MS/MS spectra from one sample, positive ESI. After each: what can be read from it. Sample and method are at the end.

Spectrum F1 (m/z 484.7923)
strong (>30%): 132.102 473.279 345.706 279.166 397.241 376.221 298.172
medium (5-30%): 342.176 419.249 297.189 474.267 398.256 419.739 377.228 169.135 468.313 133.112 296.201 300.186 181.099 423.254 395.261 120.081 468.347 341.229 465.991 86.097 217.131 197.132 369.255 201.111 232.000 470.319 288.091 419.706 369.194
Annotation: Small ions: 120.081 C8H10N+, 86.097 C5H12N+. Observed at 230 s.

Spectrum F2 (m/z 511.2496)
strong (>30%): 283.106 [C16H15N2O3+] 255.110 227.113 [C9H15N4O3+] 380.158 [C21H22N3O4+]
medium (5-30%): 431.215 [C23H31N2O6+ loss of C4H4N2] 284.118 256.112 380.187 230.155 [C15H20NO+] 381.175 342.921 410.173 199.122 [C13H15N2+] 211.141 [C6H19N4O4+] 229.161 228.121 [C11H18NO4+] 397.235 364.163 [C21H22N3O3+] 381.148 172.138 328.212 [C17H30NO5+] 230.134 283.025 493.898
weak (<5%): 270.826 506.994 211.090 [C6H15N2O6+] 239.154
Annotation: Likely formula C27H34N4O6 ([M+H]+, ion C27H35N4O6+). This scan alone may not settle the call. Observed at 233 s.

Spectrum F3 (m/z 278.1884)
strong (>30%): 278.189 [C20H24N+ precursor]
medium (5-30%): 233.130 [C18H17+ loss of C2H7N] 191.082 91.053 [C7H7+]
weak (<5%): 117.068 [C9H9+] 234.134 205.103 233.107 218.103 105.066 192.087 178.078 179.081 84.083 165.075 234.112 272.133 190.076 202.076 205.073 275.049 251.088 174.974 264.064 212.022 106.077 178.051 219.113 244.865 217.101
Annotation: The ion is C20H24N+. This scan alone may not settle the call. Observed at 249 s.

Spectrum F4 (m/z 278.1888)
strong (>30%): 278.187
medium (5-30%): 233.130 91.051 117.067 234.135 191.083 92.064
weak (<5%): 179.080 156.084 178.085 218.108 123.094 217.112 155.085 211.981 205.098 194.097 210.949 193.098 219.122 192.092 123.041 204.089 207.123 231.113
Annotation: The ion is C20H24N+. This scan alone may not settle the call. Observed at 250 s.

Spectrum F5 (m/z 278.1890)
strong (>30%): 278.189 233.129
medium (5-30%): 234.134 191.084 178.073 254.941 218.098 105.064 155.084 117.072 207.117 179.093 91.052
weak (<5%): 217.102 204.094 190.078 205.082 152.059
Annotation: The ion is C20H24N+. This scan alone may not settle the call. Observed at 251 s.

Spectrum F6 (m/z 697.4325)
strong (>30%): 473.278 697.433 [C37H57N6O7+ precursor] 474.280
medium (5-30%): 217.124 [C14H17O2+] 376.229 227.930 462.243 279.175 502.284 226.109 344.786 433.922 476.269 311.212 [C20H27N2O+] 341.041 664.344 263.147 376.195 [C18H26N5O4+] 475.269 342.096 474.242 [C26H36NO7+] 486.267 [C25H36N5O5+] 342.166 635.122
weak (<5%): 180.092
Annotation: Likely formula C37H56N6O7 ([M+H]+, ion C37H57N6O7+). This scan alone may not settle the call. Observed at 255 s.

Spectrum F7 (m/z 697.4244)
strong (>30%): 473.268 474.279 376.226 [C25H30NO2+]
medium (5-30%): 697.435 137.003 217.130 279.165 [C10H23N4O5+] 120.082 [C8H10N+] 211.142 366.977 225.152 293.154 339.218 473.199 [C23H29N4O7+] 622.022 576.955 562.792 677.983
weak (<5%): 651.244 473.764 479.461
Annotation: Likely formula C37H56N6O7 ([M+H]+, ion C37H57N6O7+). Class: Polypeptides. This scan alone may not settle the call. Observed at 257 s.

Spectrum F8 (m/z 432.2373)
strong (>30%): 119.084 [C9H11+] 415.208 [C24H31O6+ loss of NH3] 120.085 135.080 [C9H11O+]
medium (5-30%): 416.222 281.150 [C19H21O2+] 119.047 334.071 157.092 215.097 233.079 [C13H13O4+] 111.046 342.174 416.156 355.110 398.203 295.104 133.059 119.887 229.044
Annotation: Ion formula probably C24H34NO6+. Observed at 315 s.

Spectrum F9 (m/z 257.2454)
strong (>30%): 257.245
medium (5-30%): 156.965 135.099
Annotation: The ion is C16H33O2+. This scan alone may not settle the call. Observed at 321 s.

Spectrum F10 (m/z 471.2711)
strong (>30%): 299.258 [C18H35O3+]
medium (5-30%): 454.265 453.245 300.268 247.056 173.020 [C3H10O6P+] 455.283 244.135 156.011 220.921 229.036 434.109
weak (<5%): 436.245 424.783 286.827 395.201 411.209
Annotation: Probably LPG 15:0, C21H43O9P, as [M+H]+. This scan alone may not settle the call. Observed at 337 s.

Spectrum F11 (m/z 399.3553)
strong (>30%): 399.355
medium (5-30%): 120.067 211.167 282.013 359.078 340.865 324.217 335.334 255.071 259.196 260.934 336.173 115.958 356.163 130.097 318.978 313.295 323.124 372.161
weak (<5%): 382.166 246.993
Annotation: Ion formula probably C23H47N2O3+. This scan alone may not settle the call. Observed at 358 s.

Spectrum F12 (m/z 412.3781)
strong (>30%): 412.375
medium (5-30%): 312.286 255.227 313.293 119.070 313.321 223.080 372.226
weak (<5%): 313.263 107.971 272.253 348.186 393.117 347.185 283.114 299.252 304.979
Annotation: The ion is C25H50NO3+. This scan alone may not settle the call. Observed at 361 s.

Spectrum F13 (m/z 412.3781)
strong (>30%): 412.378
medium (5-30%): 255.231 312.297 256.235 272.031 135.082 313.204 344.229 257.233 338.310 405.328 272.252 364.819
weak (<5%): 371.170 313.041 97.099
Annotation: The ion is C25H50NO3+. This scan alone may not settle the call. Observed at 362 s.

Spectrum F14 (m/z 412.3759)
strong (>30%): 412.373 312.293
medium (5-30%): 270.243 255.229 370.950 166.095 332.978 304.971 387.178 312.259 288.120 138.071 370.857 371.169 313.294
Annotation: The ion is C25H50NO3+. This scan alone may not settle the call. Observed at 363 s.

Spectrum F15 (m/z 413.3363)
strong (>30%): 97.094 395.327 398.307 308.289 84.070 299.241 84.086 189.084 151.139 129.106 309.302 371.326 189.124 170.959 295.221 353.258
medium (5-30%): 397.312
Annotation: Mass differences fit H2O to 395.327, C2H2O to 371.326. Observed at 370 s.

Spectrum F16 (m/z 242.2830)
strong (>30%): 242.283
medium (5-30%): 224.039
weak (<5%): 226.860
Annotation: Ion formula probably C16H36N+. This scan alone may not settle the call. Observed at 371 s.

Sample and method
Species: Staphylococcus aureus
Acquired on: maXis
This injection: extract: ethyl acetate/methanol 50/50, SPE Oasis HLB; clinical group: atopic dermatitis; material: bacterial isolate extract
Title: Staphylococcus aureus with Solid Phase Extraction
Tags: metabolomics, LC-MS
